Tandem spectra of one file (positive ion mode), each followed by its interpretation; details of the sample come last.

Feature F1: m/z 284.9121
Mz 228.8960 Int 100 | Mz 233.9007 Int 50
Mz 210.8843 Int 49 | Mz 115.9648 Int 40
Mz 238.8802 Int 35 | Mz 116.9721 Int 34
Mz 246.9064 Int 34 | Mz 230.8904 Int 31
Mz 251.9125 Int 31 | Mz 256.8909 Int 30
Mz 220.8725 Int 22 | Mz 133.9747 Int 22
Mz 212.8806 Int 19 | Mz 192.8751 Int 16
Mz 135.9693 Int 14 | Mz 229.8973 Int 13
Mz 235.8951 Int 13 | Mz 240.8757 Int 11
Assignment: Reads as inorganic or metal-containing ion. Estimated probability 0.80. Eluted at 10.6 min.

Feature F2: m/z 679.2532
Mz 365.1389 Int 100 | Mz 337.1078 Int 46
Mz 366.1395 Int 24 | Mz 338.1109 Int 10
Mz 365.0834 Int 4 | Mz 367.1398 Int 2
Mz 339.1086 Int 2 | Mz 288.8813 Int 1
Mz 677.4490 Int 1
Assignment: Candidate ion formulas, none certain: C40H39O10+ (score 0.14, explains 93%). Eluted at 10.8 min.

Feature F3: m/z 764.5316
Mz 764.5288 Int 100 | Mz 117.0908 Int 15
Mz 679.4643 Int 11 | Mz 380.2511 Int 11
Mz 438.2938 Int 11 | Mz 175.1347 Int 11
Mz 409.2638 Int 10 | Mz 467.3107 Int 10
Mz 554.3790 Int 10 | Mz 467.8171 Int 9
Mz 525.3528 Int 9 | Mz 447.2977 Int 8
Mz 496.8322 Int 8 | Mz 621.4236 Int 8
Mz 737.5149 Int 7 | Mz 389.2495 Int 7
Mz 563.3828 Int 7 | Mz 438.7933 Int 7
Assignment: Neutral losses: HCN to 737.5149. Eluted at 10.8 min.

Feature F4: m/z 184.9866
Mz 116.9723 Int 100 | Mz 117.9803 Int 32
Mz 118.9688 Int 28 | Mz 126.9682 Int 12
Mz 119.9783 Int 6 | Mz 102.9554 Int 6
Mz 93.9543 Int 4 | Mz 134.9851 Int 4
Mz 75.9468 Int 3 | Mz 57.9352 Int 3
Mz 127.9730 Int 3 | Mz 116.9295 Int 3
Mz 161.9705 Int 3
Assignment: Reads as inorganic or metal-containing ion. Estimated probability 0.80. Eluted at 11.0 min.

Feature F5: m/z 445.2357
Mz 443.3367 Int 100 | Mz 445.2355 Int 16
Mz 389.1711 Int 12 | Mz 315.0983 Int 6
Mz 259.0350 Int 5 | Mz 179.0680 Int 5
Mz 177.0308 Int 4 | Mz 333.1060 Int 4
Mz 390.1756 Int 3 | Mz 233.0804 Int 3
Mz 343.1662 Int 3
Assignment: Best ion formula, uncertain: C20H39NaO7P+. Some main peaks are unassigned, so the spectrum may be mixed. Eluted at 11.0 min.

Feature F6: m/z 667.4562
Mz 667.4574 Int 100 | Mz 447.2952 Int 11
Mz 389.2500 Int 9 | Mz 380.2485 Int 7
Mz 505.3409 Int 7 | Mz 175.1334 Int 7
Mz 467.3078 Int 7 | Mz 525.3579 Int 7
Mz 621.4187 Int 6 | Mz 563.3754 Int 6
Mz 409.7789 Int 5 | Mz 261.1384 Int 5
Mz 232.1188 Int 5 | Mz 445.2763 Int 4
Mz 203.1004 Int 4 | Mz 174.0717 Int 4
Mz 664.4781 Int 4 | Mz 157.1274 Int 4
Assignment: Neutral losses: C2H6O to 621.4187. Eluted at 11.1 min.

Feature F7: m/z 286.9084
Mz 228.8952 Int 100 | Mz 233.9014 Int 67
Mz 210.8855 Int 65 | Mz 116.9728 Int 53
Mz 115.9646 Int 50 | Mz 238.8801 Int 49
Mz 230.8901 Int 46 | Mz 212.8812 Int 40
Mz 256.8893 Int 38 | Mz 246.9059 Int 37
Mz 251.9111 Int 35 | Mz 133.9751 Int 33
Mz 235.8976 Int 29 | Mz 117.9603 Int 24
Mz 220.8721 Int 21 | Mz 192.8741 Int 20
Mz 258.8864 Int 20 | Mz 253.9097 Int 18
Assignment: Reads as inorganic or metal-containing ion. Estimated probability 0.80. Eluted at 11.1 min.

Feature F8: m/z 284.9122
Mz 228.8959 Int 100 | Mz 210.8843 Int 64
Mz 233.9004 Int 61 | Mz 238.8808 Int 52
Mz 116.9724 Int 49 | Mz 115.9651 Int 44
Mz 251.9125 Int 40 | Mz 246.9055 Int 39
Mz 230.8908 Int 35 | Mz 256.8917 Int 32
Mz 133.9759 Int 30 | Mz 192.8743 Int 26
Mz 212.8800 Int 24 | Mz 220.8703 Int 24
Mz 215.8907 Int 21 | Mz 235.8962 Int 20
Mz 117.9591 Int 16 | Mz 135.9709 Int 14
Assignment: Reads as inorganic or metal-containing ion. Estimated probability 0.80. Eluted at 11.2 min.

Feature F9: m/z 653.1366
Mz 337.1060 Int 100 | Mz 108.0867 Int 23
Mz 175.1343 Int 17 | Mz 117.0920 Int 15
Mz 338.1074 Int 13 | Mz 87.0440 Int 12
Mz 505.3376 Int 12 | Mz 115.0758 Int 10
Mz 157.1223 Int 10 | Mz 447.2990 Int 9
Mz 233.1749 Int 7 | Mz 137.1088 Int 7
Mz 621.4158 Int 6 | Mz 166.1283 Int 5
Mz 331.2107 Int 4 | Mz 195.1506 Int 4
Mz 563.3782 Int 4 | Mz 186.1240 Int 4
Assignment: By mass alone: 137.1088 C8H13N2+, 87.0440 C4H7O2+. Eluted at 11.2 min.

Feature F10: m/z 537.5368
Mz 282.2807 Int 100 "C18H36NO+" | Mz 283.2830 Int 22
Mz 299.3081 Int 21 "C18H39N2O+" | Mz 281.2955 Int 17 "C18H37N2+"
Mz 336.8050 Int 14 | Mz 426.7984 Int 14
Mz 381.7996 Int 13 | Mz 300.3135 Int 9
Mz 363.7925 Int 8 | Mz 489.8057 Int 7
Mz 444.8091 Int 7 | Mz 408.7906 Int 7
Mz 318.7917 Int 6 | Mz 337.8093 Int 5
Mz 397.7886 Int 5 | Mz 537.5341 Int 4 "precursor"
Mz 471.7975 Int 4 | Mz 226.8940 Int 4
Assignment: Tentatively N-[2-(hexadecanoylamino)ethyl]hexadecanamide, CCCCCCCCCCCCCCCC(=O)NCCNC(=O)CCCCCCCCCCCCCCC or a related isomer (C34H68N2O2, [M+H]+). Likely class: Fatty Acyls. Estimated probability 0.66. Eluted at 11.4 min.
Possible structures for C34H68N2O2 [M+H]+ (probability): 66% N-[2-(hexadecanoylamino)ethyl]hexadecanamide, CCCCCCCCCCCCCCCC(=O)NCCNC(=O)CCCCCCCCCCCCCCC; 34% none of these

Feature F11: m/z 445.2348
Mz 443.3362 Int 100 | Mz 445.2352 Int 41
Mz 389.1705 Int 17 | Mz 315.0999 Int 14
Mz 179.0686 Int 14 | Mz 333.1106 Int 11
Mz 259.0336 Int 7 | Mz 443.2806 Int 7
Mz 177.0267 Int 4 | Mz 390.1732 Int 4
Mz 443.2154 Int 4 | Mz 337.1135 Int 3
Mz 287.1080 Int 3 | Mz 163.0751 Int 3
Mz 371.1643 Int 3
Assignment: Best ion formula, uncertain: C20H39NaO7P+. Eluted at 11.5 min.

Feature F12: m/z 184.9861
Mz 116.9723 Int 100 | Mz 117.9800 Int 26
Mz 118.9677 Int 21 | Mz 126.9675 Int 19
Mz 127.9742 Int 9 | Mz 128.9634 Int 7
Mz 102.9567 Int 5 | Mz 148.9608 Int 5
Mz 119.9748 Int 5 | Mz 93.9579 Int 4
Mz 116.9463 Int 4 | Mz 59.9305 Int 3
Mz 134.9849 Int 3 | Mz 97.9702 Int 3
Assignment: Reads as inorganic or metal-containing ion. Estimated probability 0.80. Eluted at 11.6 min.

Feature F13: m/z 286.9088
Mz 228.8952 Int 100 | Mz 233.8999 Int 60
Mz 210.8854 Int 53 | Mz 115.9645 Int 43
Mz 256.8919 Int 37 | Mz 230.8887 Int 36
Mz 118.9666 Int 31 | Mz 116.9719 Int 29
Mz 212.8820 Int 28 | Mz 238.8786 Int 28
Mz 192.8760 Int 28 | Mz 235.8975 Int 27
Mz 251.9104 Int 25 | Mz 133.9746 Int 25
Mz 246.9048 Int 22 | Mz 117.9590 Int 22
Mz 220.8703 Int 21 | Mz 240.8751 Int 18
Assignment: Reads as inorganic or metal-containing ion. Estimated probability 0.80. Eluted at 11.8 min.

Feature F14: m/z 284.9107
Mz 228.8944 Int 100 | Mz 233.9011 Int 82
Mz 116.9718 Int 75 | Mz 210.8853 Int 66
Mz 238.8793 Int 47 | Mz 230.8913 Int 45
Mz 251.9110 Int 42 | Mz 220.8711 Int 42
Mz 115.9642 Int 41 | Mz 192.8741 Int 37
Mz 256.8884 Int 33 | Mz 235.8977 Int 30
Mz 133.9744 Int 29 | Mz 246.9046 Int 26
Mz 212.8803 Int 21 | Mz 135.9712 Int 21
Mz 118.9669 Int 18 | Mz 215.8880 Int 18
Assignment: Reads as inorganic or metal-containing ion. Estimated probability 0.80. Eluted at 11.9 min.

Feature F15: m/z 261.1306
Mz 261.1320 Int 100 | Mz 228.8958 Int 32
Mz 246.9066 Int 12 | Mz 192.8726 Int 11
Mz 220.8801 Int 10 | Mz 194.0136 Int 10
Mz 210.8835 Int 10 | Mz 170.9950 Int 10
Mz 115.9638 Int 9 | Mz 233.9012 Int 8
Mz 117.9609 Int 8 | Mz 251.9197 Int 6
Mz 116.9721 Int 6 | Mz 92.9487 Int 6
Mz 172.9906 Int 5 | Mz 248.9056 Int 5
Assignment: Reads as inorganic or metal-containing ion. Estimated probability 0.80. Eluted at 12.0 min.

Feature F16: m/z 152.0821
Mz 109.0759 Int 100 "C6H9N2+ (loss of HNCO)" | Mz 96.0801 Int 75 "C6H10N+ (loss of CN2O)"
Mz 124.0882 Int 67 "C6H10N3+ (loss of CO)" | Mz 125.1057 Int 61
Mz 110.0708 Int 60 "C5H8N3+ (loss of C2H2O)" | Mz 136.1008 Int 47
Mz 111.0912 Int 39 | Mz 98.0832 Int 33
Mz 83.0593 Int 31 "C4H7N2+ (loss of C3H3NO)" | Mz 108.0795 Int 28
Mz 107.0732 Int 28 | Mz 152.0807 Int 27 "precursor"
Mz 135.0915 Int 27 | Mz 122.0877 Int 25
Mz 92.0487 Int 24 "C6H6N+ (loss of CH4N2O)" | Mz 69.0455 Int 24 "C3H5N2+ (loss of C4H5NO)"
Mz 149.0745 Int 23 | Mz 137.1048 Int 21
Assignment: Ion C7H10N3O+, likely [M+H]+ of C7H9N3O; structure open. Estimated probability 0.87. Eluted at 12.2 min.
Possible structures for C7H11N3O2 [M+H-H2O]+ (probability): 17% 1-Methyl-L-histidine, Cn1cnc(CC(N)C(=O)O)c1; 83% none of these

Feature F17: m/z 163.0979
Mz 148.0874 Int 100 | Mz 163.1005 Int 70
Mz 124.0875 Int 66 "C6H10N3+ (loss of C2HN)" | Mz 123.0902 Int 51 "C7H11N2+ (loss of CN2)"
Mz 147.0877 Int 48 | Mz 121.0769 Int 45 "C7H9N2+ (loss of CH2N2)"
Mz 83.0612 Int 37 "C4H7N2+ (loss of C4H4N2)" | Mz 107.0604 Int 36 "C6H7N2+ (loss of C2H4N2)"
Mz 106.0654 Int 29 "C7H8N+ (loss of CH3N3)" | Mz 122.0751 Int 28
Mz 161.1033 Int 25 | Mz 94.0659 Int 25 "C6H8N+ (loss of C2H3N3)"
Mz 146.0827 Int 20 | Mz 95.0598 Int 18 "C5H7N2+ (loss of C3H4N2)"
Mz 105.0398 Int 16 | Mz 149.0850 Int 15
Mz 136.0892 Int 15 | Mz 80.0505 Int 14 "C5H6N+ (loss of C3H5N3)"
Assignment: Ion C8H11N4+, likely [M+H]+ of C8H10N4; structure open. Estimated probability 0.78. Eluted at 12.2 min.

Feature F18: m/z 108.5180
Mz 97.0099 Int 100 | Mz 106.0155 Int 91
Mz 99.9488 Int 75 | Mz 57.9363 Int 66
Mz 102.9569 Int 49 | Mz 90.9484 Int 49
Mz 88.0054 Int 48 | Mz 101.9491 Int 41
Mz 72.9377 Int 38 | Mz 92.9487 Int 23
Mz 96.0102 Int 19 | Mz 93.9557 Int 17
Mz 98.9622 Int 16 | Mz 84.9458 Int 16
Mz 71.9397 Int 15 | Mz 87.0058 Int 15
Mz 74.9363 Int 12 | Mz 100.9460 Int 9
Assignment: Reads as inorganic or metal-containing ion. A better scan would help confirm this. Estimated probability 0.78. Eluted at 12.2 min.

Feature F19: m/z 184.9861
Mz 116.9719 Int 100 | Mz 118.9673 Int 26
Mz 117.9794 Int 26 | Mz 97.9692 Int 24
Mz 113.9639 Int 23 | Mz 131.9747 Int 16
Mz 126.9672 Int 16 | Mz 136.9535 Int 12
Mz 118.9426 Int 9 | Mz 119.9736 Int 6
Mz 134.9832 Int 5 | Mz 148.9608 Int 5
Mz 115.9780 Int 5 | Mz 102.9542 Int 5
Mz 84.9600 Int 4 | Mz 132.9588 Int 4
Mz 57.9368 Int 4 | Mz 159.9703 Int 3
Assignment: Reads as inorganic or metal-containing ion. Estimated probability 0.80. Eluted at 12.3 min.

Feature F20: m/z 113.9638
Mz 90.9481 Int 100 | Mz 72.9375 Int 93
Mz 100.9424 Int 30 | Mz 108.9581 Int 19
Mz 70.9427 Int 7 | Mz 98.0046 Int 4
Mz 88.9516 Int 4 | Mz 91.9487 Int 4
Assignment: Reads as inorganic or metal-containing ion. Estimated probability 0.80. Eluted at 12.4 min.

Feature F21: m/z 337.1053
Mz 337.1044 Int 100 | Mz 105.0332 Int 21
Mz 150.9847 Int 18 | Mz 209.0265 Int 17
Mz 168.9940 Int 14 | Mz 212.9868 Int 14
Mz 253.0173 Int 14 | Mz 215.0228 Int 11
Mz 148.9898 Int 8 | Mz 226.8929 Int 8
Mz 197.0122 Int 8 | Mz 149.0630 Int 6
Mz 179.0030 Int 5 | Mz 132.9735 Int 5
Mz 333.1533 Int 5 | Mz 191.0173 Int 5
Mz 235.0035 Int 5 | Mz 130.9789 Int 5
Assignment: Best ion formula, uncertain: C18H18NaO5+. A better scan would help confirm this. Eluted at 12.4 min.

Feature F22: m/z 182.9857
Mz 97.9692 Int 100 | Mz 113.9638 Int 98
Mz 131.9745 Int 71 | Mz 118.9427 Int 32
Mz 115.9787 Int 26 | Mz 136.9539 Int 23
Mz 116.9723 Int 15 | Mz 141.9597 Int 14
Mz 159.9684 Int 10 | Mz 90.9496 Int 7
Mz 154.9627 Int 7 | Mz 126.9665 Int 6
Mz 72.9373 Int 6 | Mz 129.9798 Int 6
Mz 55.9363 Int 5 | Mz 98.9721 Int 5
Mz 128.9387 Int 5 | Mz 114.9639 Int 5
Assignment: Reads as inorganic or metal-containing ion. Estimated probability 0.80. Eluted at 12.5 min.

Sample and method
Organism or sample type: Homo sapiens
MS platform: maXis
Preparation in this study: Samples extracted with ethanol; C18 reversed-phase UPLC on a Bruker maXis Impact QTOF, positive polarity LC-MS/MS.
Clinical group: healthy late preterm infant
Material: oral cavity swab
Method: C18 RP-UPLC maXis Impact positive mode
Repository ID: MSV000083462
